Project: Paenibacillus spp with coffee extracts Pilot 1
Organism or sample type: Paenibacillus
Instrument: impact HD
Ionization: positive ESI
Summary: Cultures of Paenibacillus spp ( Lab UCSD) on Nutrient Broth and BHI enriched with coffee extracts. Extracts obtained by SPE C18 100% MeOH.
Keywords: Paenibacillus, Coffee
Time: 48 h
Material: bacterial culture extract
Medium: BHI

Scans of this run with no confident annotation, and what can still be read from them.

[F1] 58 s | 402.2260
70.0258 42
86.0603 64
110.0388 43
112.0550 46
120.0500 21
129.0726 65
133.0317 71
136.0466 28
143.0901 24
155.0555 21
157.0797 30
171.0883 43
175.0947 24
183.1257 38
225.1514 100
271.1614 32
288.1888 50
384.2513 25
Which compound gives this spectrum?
By mass alone: 86.0603 C4H8NO+.

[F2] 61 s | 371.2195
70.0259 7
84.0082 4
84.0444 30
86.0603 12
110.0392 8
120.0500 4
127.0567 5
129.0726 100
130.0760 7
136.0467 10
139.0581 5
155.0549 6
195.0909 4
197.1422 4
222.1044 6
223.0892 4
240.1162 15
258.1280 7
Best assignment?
Candidate ion formulas, none certain: C19H35N2OS2+ 0.11. By mass alone: 86.0603 C4H8NO+, 84.0444 C4H6NO+.

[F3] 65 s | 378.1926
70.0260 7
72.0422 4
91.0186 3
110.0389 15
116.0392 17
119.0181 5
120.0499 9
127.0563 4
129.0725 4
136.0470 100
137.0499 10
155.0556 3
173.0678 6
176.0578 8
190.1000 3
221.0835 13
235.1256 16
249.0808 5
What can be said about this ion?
Likely magnesium adduct ion: MgC11H31N4O7Na+. Confidence 0.76.
